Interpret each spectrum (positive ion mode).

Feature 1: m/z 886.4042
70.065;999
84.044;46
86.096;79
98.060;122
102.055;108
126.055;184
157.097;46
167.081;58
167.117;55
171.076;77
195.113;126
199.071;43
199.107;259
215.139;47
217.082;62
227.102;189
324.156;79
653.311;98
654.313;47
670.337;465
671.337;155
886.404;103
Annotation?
Low-mass fragments fit 171.076 C7H11N2O3+, 102.055 C4H8NO2+, 98.060 C5H8NO+, 86.096 C5H12N+, 70.065 C4H8N+. Often a marker: 70.065 (proline immonium); isomers are possible. No formula scored well. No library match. Retention 7.1 min.

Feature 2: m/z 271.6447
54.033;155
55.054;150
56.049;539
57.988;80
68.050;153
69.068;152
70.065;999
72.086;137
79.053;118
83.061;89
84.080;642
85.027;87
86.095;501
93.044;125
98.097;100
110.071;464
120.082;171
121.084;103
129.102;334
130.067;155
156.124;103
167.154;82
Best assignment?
Low-mass fragments fit 70.065 C4H8N+, 68.050 C4H6N+, 56.049 C3H6N+, 55.054 C4H7+, 54.033 C3H4N+. Often a marker: 70.065 (proline immonium); isomers are possible. No formula scored well. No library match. Retention 7.1 min.

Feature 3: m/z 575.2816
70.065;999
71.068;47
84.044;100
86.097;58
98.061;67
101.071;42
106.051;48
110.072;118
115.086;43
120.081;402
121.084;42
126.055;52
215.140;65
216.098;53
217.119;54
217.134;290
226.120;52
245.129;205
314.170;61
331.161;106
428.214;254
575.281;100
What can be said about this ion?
Likely NC(=O)CCC(NC(=O)C1CCCN1C(=O)C1CCCN1C(=O)C(N)Cc1ccccc1)C(=O)NC(CO)C(=O)O or a close isomer (C27H38N6O8, [M+H]+). Class: Polypeptides. Confidence 0.71. Retention 7.1 min.
Assigned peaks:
70.065 C4H8N+
84.044 C4H6NO+
86.097 C5H12N+
98.061 C5H8NO+
101.071 C4H9N2O+
106.051 C3H8NO3+
110.072 C5H8N3+
115.086 C5H11N2O+
120.081 C8H10N+
126.055 C6H8NO2+
216.098 C8H14N3O4+
217.134 C13H17N2O+
226.120 C10H16N3O3+
245.129 C14H17N2O2+
331.161 C13H23N4O6+
428.214 C18H30N5O7+
575.281 C27H39N6O8+ (precursor)
Chance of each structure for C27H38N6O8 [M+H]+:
NC(=O)CCC(NC(=O)C1CCCN1C(=O)C1CCCN1C(=O)C(N)Cc1ccccc1)C(=O)NC(CO)C(=O)O (71%)
other (29%)

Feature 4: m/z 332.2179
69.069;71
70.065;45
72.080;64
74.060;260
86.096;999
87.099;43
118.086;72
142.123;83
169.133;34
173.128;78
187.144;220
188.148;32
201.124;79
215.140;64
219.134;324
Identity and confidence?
[M+H]+ of C15H29N3O5; a weak lead is Ile-Thr-Val, CCC(C)C(N)C(=O)NC(C(=O)NC(C(=O)O)C(C)C)C(C)O or something close to it. Class: Polypeptides. Confidence 0.52. Retention 7.2 min.
Assigned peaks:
69.069 C5H9+
70.065 C4H8N+
72.080 C4H10N+
74.060 C3H8NO+
86.096 C5H12N+
118.086 C5H12NO2+
142.123 C8H16NO+
173.128 C8H17N2O2+
187.144 C9H19N2O2+
201.124 C9H17N2O3+
215.140 C10H19N2O3+
219.134 C9H19N2O4+
Chance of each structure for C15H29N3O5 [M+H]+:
Ile-Thr-Val, CCC(C)C(N)C(=O)NC(C(=O)NC(C(=O)O)C(C)C)C(C)O (41%)
Leu-Thr-Val, CC(C)CC(N)C(=O)NC(C(=O)NC(C(=O)O)C(C)C)C(C)O (7%)
other (52%)

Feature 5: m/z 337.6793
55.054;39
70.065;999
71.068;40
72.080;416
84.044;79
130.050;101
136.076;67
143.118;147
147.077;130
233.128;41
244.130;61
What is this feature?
Low-mass fragments fit 136.076 C8H10NO+, 130.050 C5H8NO3+, 84.044 C4H6NO+, 72.080 C4H10N+, 70.065 C4H8N+. Often a marker: 70.065 (proline immonium); isomers are possible. No formula scored well. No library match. Retention 7.2 min.

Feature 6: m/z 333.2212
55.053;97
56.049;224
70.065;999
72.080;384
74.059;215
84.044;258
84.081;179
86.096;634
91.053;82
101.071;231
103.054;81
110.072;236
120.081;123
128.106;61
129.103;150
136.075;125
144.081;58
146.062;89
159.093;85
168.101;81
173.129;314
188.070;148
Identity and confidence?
Likely formula C15H29N3O5 ([M+H]+, ion C15H30N3O5+). What was isolated is the M+1 isotope of that ion. Confidence 0.74. Retention 7.1 min.

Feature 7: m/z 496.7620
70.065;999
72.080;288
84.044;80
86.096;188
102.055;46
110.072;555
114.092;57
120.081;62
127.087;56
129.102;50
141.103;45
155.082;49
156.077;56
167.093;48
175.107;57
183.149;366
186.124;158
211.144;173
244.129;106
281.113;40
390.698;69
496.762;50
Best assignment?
Low-mass fragments fit 156.077 C6H10N3O2+, 127.087 C6H11N2O+, 120.081 C8H10N+, 114.092 C6H12NO+, 110.072 C5H8N3+, 86.096 C5H12N+, 84.044 C4H6NO+, 72.080 C4H10N+, 70.065 C4H8N+. Often a marker: 110.072 (histidine immonium), 86.096 (leucine or isoleucine immonium), 70.065 (proline immonium); isomers are possible. No formula scored well. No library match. Retention 7.2 min.

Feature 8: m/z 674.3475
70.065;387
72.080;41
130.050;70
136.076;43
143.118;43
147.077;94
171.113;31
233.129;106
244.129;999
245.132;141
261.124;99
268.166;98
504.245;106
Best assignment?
[M+H]+ of C32H47N7O9; a weak lead is CC(N)C(=O)NC(C(=O)N1CCCC1C(=O)NC(Cc1ccc(O)cc1)C(=O)N1CCCC1C(=O)NC(CCC(N)=O)C(=O)O)C(C)C or something close to it. Class: Carboxylic acids and derivatives. Confidence 0.55. Retention 7.2 min.
Assigned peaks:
70.065 C4H8N+
72.080 C4H10N+
130.050 C5H8NO3+
136.076 C8H10NO+
143.118 C7H15N2O+
147.077 C5H11N2O3+
233.129 C13H17N2O2+
244.129 C10H18N3O4+
261.124 C14H17N2O3+
268.166 C13H22N3O3+
504.245 C24H34N5O7+
Chance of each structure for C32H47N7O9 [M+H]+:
CC(N)C(=O)NC(C(=O)N1CCCC1C(=O)NC(Cc1ccc(O)cc1)C(=O)N1CCCC1C(=O)NC(CCC(N)=O)C(=O)O)C(C)C (55%)
other (45%)

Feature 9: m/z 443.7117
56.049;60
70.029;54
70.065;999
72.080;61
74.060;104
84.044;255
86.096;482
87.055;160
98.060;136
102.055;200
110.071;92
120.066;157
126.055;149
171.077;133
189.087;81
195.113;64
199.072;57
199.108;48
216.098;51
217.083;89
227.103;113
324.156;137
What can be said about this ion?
Low-mass fragments fit 171.077 C7H11N2O3+, 126.055 C6H8NO2+, 120.066 C4H10NO3+, 110.071 C5H8N3+, 102.055 C4H8NO2+, 98.060 C5H8NO+, 87.055 C3H7N2O+, 86.096 C5H12N+, 74.060 C3H8NO+, 72.080 C4H10N+, 70.065 C4H8N+, 70.029 C3H4NO+, 56.049 C3H6N+. Often a marker: 86.096 (leucine or isoleucine immonium), 70.065 (proline immonium); isomers are possible. No formula scored well. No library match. Retention 7.1 min.

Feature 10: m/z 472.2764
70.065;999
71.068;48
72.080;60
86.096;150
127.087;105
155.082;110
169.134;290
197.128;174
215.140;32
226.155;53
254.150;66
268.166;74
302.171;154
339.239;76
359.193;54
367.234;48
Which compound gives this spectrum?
Likely formula C21H37N5O7 ([M+H]+, ion C21H38N5O7+). Class: Polypeptides. A better scan would help confirm this. Confidence 0.90. Retention 7.0 min.
Assigned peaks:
70.065 C4H8N+
72.080 C4H10N+
86.096 C5H12N+
127.087 C6H11N2O+
155.082 C7H11N2O2+
169.134 C9H17N2O+
197.128 C10H17N2O2+
226.155 C11H20N3O2+
254.150 C12H20N3O3+
268.166 C13H22N3O3+
302.171 C13H24N3O5+
359.193 C15H27N4O6+
367.234 C18H31N4O4+

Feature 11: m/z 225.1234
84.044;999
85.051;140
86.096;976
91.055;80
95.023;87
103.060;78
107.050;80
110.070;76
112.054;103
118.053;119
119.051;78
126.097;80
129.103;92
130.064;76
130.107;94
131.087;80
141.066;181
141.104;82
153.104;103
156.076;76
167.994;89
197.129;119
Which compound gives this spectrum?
Likely formula C11H16N2O3 ([M+H]+, ion C11H17N2O3+). Class: Carboxylic acids and derivatives. Confidence 0.74. Retention 7.1 min.
Assigned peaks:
84.044 C4H6NO+
86.096 C5H12N+
91.055 C7H7+
95.023 C4H3N2O+
107.050 C7H7O+
118.053 C7H6N2+•
129.103 C6H13N2O+
130.064 C9H8N+
141.066 C6H9N2O2+
197.129 C10H17N2O2+
Chance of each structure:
Pyroglutamylleucine, CC(C)CC(NC(=O)C1CCC(=O)N1)C(=O)O as [M+H-H2O]+ (14%)
CC(C)CC1NC(=O)C2=CC(O)CN2C1=O as [M+H]+ (4%)
other (82%)

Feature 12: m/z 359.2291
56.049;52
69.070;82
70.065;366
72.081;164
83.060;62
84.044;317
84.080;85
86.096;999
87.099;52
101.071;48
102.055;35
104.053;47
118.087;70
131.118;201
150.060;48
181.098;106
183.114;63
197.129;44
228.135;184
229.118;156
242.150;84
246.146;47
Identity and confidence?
[M+H]+ of C16H30N4O5; a weak lead is Ile-Gln-Val, CCC(C)C(N)C(=O)NC(CCC(N)=O)C(=O)NC(C(=O)O)C(C)C or something close to it. Class: Carboxylic acids and derivatives. Confidence 0.52. Retention 7.1 min.
Assigned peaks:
56.049 C3H6N+
69.070 C5H9+
70.065 C4H8N+
72.081 C4H10N+
83.060 C4H7N2+
84.044 C4H6NO+
84.080 C5H10N+
86.096 C5H12N+
101.071 C4H9N2O+
118.087 C5H12NO2+
131.118 C6H15N2O+
181.098 C9H13N2O2+
197.129 C10H17N2O2+
228.135 C10H18N3O3+
229.118 C10H17N2O4+
242.150 C11H20N3O3+
246.146 C10H20N3O4+
Chance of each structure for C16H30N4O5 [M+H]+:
Ile-Gln-Val, CCC(C)C(N)C(=O)NC(CCC(N)=O)C(=O)NC(C(=O)O)C(C)C (38%)
Leu-Gln-Val, CC(C)CC(N)C(=O)NC(CCC(N)=O)C(=O)NC(C(=O)O)C(C)C (11%)
other (51%)

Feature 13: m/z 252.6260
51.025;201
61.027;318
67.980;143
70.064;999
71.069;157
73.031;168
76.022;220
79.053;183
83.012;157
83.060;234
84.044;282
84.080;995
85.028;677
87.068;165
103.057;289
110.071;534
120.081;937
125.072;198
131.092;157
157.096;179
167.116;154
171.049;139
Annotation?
No formula scored well. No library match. Retention 7.2 min.

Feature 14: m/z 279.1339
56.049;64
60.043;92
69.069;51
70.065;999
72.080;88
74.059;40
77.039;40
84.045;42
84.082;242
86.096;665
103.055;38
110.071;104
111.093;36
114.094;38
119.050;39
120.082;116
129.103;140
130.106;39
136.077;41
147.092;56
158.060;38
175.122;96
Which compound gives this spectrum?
Tentative composition C14H19N2O4+. This ion alone may not settle the call. Confidence 0.63. Retention 7.1 min.
Assigned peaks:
56.049 C3H6N+
69.069 C5H9+
70.065 C4H8N+
72.080 C4H10N+
77.039 C6H5+
84.045 C4H6NO+
84.082 C5H10N+
86.096 C5H12N+
120.082 C8H10N+
129.103 C6H13N2O+
136.077 C8H10NO+
147.092 C9H11N2+

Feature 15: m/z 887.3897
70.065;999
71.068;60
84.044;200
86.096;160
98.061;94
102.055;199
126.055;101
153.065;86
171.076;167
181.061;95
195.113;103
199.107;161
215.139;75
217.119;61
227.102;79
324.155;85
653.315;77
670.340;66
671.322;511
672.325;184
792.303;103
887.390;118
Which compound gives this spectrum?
Low-mass fragments fit 171.076 C7H11N2O3+, 126.055 C6H8NO2+, 102.055 C4H8NO2+, 86.096 C5H12N+, 84.044 C4H6NO+, 70.065 C4H8N+. Often a marker: 86.096 (leucine or isoleucine immonium), 84.044 (glutamate or glutamine fragment), 70.065 (proline immonium); isomers are possible. No formula scored well. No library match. Retention 7.1 min.

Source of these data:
Source: Pseudomonas aeruginosa
Instrument: timsTOF Pro
Medium: LB medium
Time: grown to OD600 about 2
Strain: isolate CH2682
Material: bacterial cell pellet
Method: reversed-phase C18 LC-MS, ESI positive, timsTOF Pro
Extract: methanol
Study: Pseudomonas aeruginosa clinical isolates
